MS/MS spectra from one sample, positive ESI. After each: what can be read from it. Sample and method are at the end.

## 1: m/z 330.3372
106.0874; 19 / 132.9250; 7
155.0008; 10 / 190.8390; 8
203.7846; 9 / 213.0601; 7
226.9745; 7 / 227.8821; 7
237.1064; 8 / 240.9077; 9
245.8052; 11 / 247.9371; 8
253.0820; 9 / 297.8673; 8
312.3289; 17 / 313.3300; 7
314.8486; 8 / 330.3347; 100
Tentative composition C20H44NO2+. Retention time: 5.7 min.

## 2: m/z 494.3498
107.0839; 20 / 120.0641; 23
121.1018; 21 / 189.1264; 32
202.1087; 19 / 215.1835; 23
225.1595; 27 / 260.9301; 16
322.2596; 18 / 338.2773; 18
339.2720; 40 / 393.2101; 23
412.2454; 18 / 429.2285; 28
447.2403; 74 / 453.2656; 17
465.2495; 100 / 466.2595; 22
Ion formula C28H48NO6+; adduct and structure open. A better scan would help confirm this. Much of the strong signal is not assigned to this ion. Retention time: 5.0 min.

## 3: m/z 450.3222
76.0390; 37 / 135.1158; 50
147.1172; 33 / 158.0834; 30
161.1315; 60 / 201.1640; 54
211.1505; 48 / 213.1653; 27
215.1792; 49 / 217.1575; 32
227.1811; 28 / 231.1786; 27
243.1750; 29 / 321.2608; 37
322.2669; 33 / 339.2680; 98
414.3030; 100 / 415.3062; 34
Ion formula C26H44NO5+; adduct and structure open. Retention time: 5.1 min.

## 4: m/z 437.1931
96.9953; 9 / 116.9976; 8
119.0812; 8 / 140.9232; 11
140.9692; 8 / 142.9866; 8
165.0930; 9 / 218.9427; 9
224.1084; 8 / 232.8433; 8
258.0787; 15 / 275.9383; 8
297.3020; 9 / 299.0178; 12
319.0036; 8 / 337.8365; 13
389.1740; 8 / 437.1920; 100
Tentative composition C24H30NaO6+. A better scan would help confirm this. Retention time: 5.5 min.

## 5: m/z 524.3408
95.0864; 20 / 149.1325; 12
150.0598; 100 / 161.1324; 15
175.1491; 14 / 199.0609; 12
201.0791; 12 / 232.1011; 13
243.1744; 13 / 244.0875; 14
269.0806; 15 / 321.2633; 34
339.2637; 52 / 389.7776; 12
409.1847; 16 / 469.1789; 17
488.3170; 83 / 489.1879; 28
C29H50NO5S+; most likely C29H49NO5S as [M+H]+. No structure assigned. Retention time: 5.8 min.

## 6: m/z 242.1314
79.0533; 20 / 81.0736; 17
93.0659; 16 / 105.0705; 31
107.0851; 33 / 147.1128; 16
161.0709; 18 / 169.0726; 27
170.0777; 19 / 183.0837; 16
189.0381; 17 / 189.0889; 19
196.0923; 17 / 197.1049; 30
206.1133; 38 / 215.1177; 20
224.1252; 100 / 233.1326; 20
Small ions: 107.0851 C8H11+. Formula: undetermined. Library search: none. Retention time: 4.9 min.

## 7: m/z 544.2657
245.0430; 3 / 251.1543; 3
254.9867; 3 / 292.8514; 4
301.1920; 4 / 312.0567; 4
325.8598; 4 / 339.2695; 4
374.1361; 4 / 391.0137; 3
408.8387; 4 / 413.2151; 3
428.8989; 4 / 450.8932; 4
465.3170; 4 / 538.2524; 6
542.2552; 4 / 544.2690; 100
Tentative composition C31H39NNaO6+. A better scan would help confirm this. Retention time: 4.8 min.

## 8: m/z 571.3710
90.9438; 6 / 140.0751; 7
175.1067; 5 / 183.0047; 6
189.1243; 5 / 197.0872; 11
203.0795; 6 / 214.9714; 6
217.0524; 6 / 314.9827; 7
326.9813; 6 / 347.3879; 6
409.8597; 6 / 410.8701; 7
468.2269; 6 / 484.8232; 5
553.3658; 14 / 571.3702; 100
Tentative composition C31H52N2NaO6+. This ion alone may not settle the call. Retention time: 4.8 min.

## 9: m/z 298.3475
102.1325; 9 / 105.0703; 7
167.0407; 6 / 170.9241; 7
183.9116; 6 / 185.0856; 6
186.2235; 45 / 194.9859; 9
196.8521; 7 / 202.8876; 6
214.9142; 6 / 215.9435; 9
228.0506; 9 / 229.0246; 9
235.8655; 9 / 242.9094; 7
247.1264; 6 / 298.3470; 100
Ion formula C20H44N+; adduct and structure open. A better scan would help confirm this. Retention time: 5.8 min.

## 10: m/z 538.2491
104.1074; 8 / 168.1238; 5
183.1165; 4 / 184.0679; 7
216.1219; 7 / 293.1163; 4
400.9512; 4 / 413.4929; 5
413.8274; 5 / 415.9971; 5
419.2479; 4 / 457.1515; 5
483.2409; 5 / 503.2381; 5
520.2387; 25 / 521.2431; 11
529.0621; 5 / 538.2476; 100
Mass differences fit H2O to 520.2387. Small ions: 168.1238 C7H14N5+, 104.1074 C5H14NO+. Formula: undetermined. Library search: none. Retention time: 4.8 min.

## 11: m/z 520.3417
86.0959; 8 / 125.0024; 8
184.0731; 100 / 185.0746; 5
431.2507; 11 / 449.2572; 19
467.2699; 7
C26H51NO7P+; most likely C26H50NO7P as [M+H]+. No structure assigned. Retention time: 5.9 min.
Assigned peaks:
m/z 86.0959 C5H12N+
m/z 184.0731 C5H15NO4P+

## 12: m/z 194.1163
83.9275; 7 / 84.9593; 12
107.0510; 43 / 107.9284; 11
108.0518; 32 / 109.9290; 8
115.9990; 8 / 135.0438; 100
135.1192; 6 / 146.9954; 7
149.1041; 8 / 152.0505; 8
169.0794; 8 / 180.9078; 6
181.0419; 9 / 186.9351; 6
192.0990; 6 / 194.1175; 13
Formula: undetermined. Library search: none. Retention time: 5.3 min.

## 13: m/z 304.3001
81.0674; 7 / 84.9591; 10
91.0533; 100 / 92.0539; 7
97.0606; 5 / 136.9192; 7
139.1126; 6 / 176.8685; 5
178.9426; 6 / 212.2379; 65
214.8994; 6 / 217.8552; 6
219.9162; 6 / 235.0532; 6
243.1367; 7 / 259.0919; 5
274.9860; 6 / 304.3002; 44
Likely Benzododecinium, CCCCCCCCCCCC[N+](C)(C)Cc1ccccc1 or a close isomer (C21H38N, [M]+). Likely class: Benzene and substituted derivatives. A better scan would help confirm this. Retention time: 5.6 min.
Assigned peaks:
m/z 91.0533 C7H7+
m/z 212.2379 C14H30N+ (loss of C7H8)
m/z 304.3002 precursor
Candidates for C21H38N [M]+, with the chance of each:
Benzododecinium, CCCCCCCCCCCC[N+](C)(C)Cc1ccccc1 (87%)
other (13%)

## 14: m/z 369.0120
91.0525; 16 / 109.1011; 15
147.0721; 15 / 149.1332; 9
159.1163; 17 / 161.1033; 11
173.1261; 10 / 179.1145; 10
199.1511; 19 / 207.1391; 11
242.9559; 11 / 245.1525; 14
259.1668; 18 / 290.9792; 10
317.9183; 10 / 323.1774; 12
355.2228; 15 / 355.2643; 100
Small ions: 159.1163 C12H15+, 109.1011 C8H13+. Formula: undetermined. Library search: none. Retention time: 5.0 min.

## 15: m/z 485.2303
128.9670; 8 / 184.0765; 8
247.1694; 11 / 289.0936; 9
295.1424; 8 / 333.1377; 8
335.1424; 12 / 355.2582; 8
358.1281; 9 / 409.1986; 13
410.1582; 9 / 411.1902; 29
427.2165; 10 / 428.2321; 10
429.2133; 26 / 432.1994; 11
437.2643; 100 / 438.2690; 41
Tentative composition C26H35FNaO6+. A better scan would help confirm this. Much of the strong signal is not assigned to this ion. Retention time: 6.0 min.

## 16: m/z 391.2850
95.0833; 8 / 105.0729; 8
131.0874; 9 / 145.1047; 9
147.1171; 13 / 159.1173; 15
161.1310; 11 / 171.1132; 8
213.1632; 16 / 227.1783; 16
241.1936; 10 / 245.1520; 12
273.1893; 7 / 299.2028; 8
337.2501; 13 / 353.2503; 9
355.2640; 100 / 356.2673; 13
Ion formula C24H39O4+; adduct and structure open. Likely class: Steroids and steroid derivatives. A better scan would help confirm this. Retention time: 4.8 min.
Assigned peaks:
m/z 147.1171 C11H15+
m/z 159.1173 C12H15+
m/z 213.1632 C16H21+ (loss of C8H18O4)
m/z 227.1783 C17H23+ (loss of C7H16O4)
m/z 355.2640 C24H35O2+ (loss of 2 H2O)
Candidates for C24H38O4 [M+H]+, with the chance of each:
3a,7k-chenodeoxy-cholic-acid, CC(CCC(=O)O)C1CCC2C3C(=O)CC4CC(O)CCC4(C)C3CCC12C (6%)
3beta,6beta-Dihydroxychol-4-en-24-oic Acid, CC(CCC(=O)O)C1CCC2C3CC(O)C4=CC(O)CCC4(C)C3CCC12C (4%)
12alpha-hydroxy-3-oxo-5beta-cholan-24-oate, CC(CCC(=O)O)C1CCC2C3CCC4CC(=O)CCC4(C)C3CC(O)C12C (3%)
other (87%)

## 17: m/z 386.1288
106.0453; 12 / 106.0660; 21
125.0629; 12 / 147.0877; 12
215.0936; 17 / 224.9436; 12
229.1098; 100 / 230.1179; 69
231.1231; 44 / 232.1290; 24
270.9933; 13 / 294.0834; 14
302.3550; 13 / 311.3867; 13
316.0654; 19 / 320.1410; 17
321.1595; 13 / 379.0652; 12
C18H20N5O3S+; most likely C18H19N5O3S as [M+H]+. No structure assigned. A better scan would help confirm this. Retention time: 5.0 min.
Assigned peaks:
m/z 106.0660 C7H8N+
m/z 147.0877 C4H11N4O2+
m/z 229.1098 C14H15NO2+•
m/z 230.1179 C14H16NO2+ (loss of C4H4N4OS)
m/z 231.1231 C12H15N4O+ (loss of C6H5NO2S)
m/z 316.0654 C17H10N5S+ (loss of CH10O3)

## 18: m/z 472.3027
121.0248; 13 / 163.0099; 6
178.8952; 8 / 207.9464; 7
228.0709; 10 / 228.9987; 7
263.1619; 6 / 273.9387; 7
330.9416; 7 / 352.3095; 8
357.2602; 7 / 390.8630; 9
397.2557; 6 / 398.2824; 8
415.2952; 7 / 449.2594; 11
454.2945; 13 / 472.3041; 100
Ion formula C26H43NNaO5+; adduct and structure open. A better scan would help confirm this. Retention time: 5.1 min.

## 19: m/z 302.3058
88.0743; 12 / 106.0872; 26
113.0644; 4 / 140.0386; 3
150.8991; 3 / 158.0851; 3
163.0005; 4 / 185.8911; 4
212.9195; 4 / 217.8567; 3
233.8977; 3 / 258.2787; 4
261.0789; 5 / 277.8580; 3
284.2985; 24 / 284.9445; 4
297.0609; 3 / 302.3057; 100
Tentative composition C18H40NO2+. Retention time: 5.1 min.

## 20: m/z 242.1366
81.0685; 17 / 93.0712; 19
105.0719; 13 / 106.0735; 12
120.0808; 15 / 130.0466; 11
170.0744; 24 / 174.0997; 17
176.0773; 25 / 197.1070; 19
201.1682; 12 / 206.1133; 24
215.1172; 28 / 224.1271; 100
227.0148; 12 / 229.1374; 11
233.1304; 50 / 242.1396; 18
Formula: undetermined. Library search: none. Retention time: 4.9 min.

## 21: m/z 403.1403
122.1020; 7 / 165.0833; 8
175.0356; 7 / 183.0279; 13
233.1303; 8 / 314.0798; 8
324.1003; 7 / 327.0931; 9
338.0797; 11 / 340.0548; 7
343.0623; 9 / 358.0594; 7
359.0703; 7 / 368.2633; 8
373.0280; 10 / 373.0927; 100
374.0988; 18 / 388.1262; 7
Tentative composition C21H23O8+. Retention time: 4.9 min.
Assigned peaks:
m/z 183.0279 C8H7O5+
m/z 373.0927 C19H17O8+ (loss of C2H6)
Candidates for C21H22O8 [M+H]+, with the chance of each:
Nobiletin, COc1ccc(-c2cc(=O)c3c(OC)c(OC)c(OC)c(OC)c3o2)cc1OC (8%)
Hexamethylquercetagetin, COc1ccc(-c2oc3cc(OC)c(OC)c(OC)c3c(=O)c2OC)cc1OC (5%)
COc1ccc(OC)c(-c2cc(=O)c3c(OC)c(OC)c(OC)c(OC)c3o2)c1 (4%)
other (83%)

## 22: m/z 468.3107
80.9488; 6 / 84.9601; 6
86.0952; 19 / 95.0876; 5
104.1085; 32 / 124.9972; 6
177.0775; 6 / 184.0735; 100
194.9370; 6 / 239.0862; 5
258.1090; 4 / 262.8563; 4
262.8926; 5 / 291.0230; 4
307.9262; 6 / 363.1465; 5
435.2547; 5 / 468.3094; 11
Ion formula C22H47NO7P+; adduct and structure open. A better scan would help confirm this. Retention time: 5.5 min.
Assigned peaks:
m/z 184.0735 C5H15NO4P+
m/z 258.1090 C8H21NO6P+
m/z 468.3094 precursor

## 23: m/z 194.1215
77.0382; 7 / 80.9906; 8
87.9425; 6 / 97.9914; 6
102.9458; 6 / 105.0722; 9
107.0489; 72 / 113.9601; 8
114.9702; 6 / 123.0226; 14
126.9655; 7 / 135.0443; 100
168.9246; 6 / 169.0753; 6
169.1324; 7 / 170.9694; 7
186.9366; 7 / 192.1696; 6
Formula: undetermined. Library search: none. Retention time: 5.0 min.

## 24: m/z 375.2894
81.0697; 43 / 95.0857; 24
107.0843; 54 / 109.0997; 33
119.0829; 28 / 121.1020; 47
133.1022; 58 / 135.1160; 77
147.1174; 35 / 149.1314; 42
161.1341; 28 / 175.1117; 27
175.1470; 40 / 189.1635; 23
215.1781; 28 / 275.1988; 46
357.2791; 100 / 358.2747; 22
Ion formula C24H39O3+; adduct and structure open. Retention time: 5.8 min.

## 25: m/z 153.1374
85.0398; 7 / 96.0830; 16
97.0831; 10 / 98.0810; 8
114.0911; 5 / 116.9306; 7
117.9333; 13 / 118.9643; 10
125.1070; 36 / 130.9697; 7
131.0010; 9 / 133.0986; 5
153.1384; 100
Mass differences fit C2H4 to 125.1070. Small ions: 125.1070 C7H13N2+. Formula: undetermined. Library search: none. Retention time: 5.2 min.

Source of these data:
Species: Enterococcus faecium
Mass spectrometer: maXis
Time: 72 h anaerobic incubation
Method: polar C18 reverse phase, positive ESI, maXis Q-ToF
Material: bacterial culture
Medium: fecal culture medium with bile salts
Strain: Enterococcus faecium 513
Extract: methanol
Dataset: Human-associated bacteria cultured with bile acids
